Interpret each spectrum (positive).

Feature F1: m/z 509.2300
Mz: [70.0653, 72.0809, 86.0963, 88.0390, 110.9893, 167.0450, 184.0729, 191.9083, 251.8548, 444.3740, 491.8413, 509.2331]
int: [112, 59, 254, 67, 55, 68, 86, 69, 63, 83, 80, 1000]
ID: Formula candidates: C25H37N2O7S+ 0.31. Fragments with one fitting formula: 88.0390 C3H6NO2+, 86.0963 C5H12N+, 72.0809 C4H10N+, 70.0653 C4H8N+. Possible markers: 70.0653 (proline immonium). RT 3.5 min.

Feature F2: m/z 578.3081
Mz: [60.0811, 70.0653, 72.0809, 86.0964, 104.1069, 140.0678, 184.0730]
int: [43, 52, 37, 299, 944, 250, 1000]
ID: Fragments with one fitting formula: 104.1069 C5H14NO+, 86.0964 C5H12N+, 70.0653 C4H8N+. Possible markers: 104.1069 (choline). RT 3.6 min.

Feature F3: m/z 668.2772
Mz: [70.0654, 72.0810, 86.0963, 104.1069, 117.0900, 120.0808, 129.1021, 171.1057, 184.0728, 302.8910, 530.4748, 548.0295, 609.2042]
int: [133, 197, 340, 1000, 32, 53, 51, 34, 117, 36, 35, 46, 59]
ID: Fragments with one fitting formula: 129.1021 C6H13N2O+, 120.0808 C8H10N+, 104.1069 C5H14NO+, 86.0963 C5H12N+, 72.0810 C4H10N+, 70.0654 C4H8N+. Possible markers: 104.1069 (choline). RT 3.6 min.

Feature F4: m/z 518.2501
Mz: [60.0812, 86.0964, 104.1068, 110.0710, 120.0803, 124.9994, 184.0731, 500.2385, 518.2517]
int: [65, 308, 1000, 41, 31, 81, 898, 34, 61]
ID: Ion formula probably C24H41NO9P+. RT 3.6 min.
Fragment ions: 518.2517 precursor | 184.0731 C5H15NO4P+ | 124.9994 C2H6O4P+ | 104.1068 C5H14NO+ | 86.0964 C5H12N+ | 60.0812 C3H10N+

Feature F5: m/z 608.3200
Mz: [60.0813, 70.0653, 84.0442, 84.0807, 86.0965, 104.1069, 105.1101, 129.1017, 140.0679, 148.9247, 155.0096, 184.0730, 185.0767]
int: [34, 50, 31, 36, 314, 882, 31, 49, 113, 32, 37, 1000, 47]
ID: Fragments with one fitting formula: 104.1069 C5H14NO+, 86.0965 C5H12N+, 70.0653 C4H8N+. Possible markers: 104.1069 (choline). RT 3.6 min.

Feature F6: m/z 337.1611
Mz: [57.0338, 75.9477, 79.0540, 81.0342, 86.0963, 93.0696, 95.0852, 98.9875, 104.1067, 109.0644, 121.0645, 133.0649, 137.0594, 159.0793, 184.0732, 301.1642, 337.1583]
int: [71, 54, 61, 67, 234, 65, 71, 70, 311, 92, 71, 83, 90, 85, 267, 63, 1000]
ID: Fragments with one fitting formula: 121.0645 C8H9O+, 109.0644 C7H9O+, 104.1067 C5H14NO+, 95.0852 C7H11+, 93.0696 C7H9+, 86.0963 C5H12N+, 79.0540 C6H7+, 57.0338 C3H5O+. Possible markers: 104.1067 (choline). RT 3.6 min.

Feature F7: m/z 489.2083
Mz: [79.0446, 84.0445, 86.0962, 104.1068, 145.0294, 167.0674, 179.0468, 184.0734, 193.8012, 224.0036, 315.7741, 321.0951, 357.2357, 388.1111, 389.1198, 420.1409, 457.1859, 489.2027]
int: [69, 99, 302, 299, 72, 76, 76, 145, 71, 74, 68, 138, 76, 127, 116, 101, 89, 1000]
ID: Fragments with one fitting formula: 104.1068 C5H14NO+, 86.0962 C5H12N+, 84.0445 C4H6NO+. Possible markers: 104.1068 (choline), 84.0445 (glutamate or glutamine fragment). RT 3.7 min.

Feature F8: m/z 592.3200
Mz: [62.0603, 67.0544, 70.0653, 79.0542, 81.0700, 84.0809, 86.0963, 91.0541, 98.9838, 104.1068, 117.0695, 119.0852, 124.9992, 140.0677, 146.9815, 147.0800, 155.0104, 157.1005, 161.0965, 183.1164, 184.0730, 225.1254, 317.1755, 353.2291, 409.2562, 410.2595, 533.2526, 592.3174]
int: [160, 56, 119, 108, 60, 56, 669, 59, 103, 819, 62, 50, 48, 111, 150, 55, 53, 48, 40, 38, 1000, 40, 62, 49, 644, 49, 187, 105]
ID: Ion formula probably C26H52NNaO10P+. RT 3.7 min.
Fragment ions: 592.3174 precursor | 409.2562 C21H38NaO6+ | 353.2291 C18H34NaO5+ | 157.1005 C12H13+ | 147.0800 C10H11O+ | 146.9815 C2H5NaO4P+ | 140.0677 C5H11NNaO2+ | 119.0852 C9H11+ | 117.0695 C9H9+ | 104.1068 C5H14NO+ | 91.0541 C7H7+ | 86.0963 C5H12N+ | 84.0809 C5H10N+ | 81.0700 C6H9+ | 79.0542 C6H7+ | 70.0653 C4H8N+ | 67.0544 C5H7+ | 62.0603 C2H8NO+

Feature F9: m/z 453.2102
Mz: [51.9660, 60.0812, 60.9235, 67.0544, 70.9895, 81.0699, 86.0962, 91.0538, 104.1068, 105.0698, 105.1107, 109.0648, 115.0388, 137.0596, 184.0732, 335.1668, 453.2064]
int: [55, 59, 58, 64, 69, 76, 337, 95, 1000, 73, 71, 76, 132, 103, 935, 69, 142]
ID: Fragments with one fitting formula: 115.0388 C5H7O3+, 109.0648 C7H9O+, 105.0698 C8H9+, 104.1068 C5H14NO+, 91.0538 C7H7+, 86.0962 C5H12N+, 81.0699 C6H9+, 67.0544 C5H7+, 60.0812 C3H10N+. Possible markers: 104.1068 (choline). RT 3.7 min.

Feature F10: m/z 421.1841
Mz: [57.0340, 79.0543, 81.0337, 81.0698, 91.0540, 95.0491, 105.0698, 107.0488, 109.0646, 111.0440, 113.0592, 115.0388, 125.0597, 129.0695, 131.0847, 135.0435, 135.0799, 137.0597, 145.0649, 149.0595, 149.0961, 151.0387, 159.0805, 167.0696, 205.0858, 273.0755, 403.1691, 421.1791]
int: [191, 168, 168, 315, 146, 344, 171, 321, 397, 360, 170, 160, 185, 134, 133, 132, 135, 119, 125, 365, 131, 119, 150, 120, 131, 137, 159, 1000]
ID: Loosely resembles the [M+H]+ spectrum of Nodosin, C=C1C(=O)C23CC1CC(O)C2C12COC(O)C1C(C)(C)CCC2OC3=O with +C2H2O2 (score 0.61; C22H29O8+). Formula candidates: C22H29O8+ 0.73. Top candidate: [M+H]+ of C22H28O8. If C22H29O8+: peaks explained: 273.0755 C15H13O5+, 205.0858 C12H13O3+, 167.0696 C9H11O3+, 159.0805 C11H11O+, 151.0387 C8H7O3+, 149.0961 C10H13O+, 149.0595 C9H9O2+, 145.0649 C10H9O+, 137.0597 C8H9O2+, 135.0799 C9H11O+, 135.0435 C8H7O2+, 131.0847 C10H11+, 129.0695 C10H9+, 125.0597 C7H9O2+, 115.0388 C5H7O3+, 113.0592 C6H9O2+, 111.0440 C6H7O2+, 109.0646 C7H9O+, 107.0488 C7H7O+, 105.0698 C8H9+, 95.0491 C6H7O+, 91.0540 C7H7+, 81.0698 C6H9+, 81.0337 C5H5O+, 79.0543 C6H7+, 57.0340 C3H5O+. RT 3.7 min.

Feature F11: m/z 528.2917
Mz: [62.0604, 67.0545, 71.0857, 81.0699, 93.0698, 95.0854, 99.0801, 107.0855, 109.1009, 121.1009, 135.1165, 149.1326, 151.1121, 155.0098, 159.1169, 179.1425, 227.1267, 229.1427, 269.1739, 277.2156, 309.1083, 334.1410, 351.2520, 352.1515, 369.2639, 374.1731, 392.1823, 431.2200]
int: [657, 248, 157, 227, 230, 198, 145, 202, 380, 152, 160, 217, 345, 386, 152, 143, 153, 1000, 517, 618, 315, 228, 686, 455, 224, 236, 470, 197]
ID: Ion formula probably C23H47NO10P+. RT 3.7 min.
Fragment ions: 431.2200 C21H36O7P+ | 369.2639 C21H37O5+ | 352.1515 C14H27NO7P+ | 351.2520 C21H35O4+ | 309.1083 C12H22O7P+ | 277.2156 C18H29O2+ | 269.1739 C15H25O4+ | 229.1427 C12H21O4+ | 227.1267 C12H19O4+ | 179.1425 C12H19O+ | 159.1169 C12H15+ | 155.0098 C3H8O5P+ | 151.1121 C10H15O+ | 149.1326 C11H17+ | 135.1165 C10H15+ | 121.1009 C9H13+ | 109.1009 C8H13+ | 107.0855 C8H11+ | 99.0801 C6H11O+ | 95.0854 C7H11+ | 93.0698 C7H9+ | 81.0699 C6H9+ | 71.0857 C5H11+ | 67.0545 C5H7+ | 62.0604 C2H8NO+

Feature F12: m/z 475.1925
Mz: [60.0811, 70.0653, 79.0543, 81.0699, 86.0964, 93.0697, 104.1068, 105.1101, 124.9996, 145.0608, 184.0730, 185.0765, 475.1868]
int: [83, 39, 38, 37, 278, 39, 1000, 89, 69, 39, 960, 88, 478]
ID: Fragments with one fitting formula: 104.1068 C5H14NO+, 86.0964 C5H12N+, 60.0811 C3H10N+. Possible markers: 104.1068 (choline). RT 3.7 min.

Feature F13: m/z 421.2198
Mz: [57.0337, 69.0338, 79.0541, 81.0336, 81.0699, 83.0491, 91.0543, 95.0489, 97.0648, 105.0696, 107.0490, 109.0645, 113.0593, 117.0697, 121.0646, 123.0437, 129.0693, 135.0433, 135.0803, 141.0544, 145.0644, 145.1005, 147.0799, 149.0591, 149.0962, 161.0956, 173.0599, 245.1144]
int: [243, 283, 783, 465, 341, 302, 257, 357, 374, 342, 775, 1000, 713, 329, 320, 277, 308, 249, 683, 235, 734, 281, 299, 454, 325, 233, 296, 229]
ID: Fragments with one fitting formula: 149.0962 C10H13O+, 145.1005 C11H13+, 141.0544 C7H9O3+, 135.0803 C9H11O+, 129.0693 C10H9+, 123.0437 C7H7O2+, 121.0646 C8H9O+, 117.0697 C9H9+, 113.0593 C6H9O2+, 109.0645 C7H9O+, 107.0490 C7H7O+, 105.0696 C8H9+, 97.0648 C6H9O+, 95.0489 C6H7O+, 91.0543 C7H7+, 83.0491 C5H7O+, 81.0699 C6H9+, 81.0336 C5H5O+, 79.0541 C6H7+, 69.0338 C4H5O+, 57.0337 C3H5O+. Possible markers: 91.0543 (benzyl or tropylium). RT 3.7 min.

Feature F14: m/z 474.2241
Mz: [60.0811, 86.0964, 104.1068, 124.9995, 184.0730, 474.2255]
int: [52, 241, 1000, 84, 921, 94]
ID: Ion formula probably C22H37NO8P+. RT 3.7 min.
Fragment ions: 474.2255 precursor | 184.0730 C5H15NO4P+ | 124.9995 C2H6O4P+ | 104.1068 C5H14NO+ | 86.0964 C5H12N+ | 60.0811 C3H10N+
Possible structures for C22H37NO8P [M+H]+ (probability): CCC=CC=CC(=O)OCC(COP(=O)(O)OCC[N+](C)(C)C)OC(=O)C=CC=CCC, p=0.36 | none of these, p=0.64

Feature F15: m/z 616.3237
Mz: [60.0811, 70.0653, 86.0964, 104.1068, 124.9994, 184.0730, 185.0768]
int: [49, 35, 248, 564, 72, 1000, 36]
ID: Tentatively the lipid LPC 22:6;O3 (C30H50NO10P, [M+H]+). RT 3.8 min.
Fragment ions: 184.0730 C5H15NO4P+ | 124.9994 C2H6O4P+ | 104.1068 C5H14NO+ | 86.0964 C5H12N+ | 60.0811 C3H10N+

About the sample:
Sample origin: Mus musculus
Acquired on: Q Exactive
Preparation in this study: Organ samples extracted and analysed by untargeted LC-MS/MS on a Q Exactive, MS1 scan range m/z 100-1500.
Sample metadata: material: heart; sex: female
Study: ABX 3D Mouse Plates 22-28
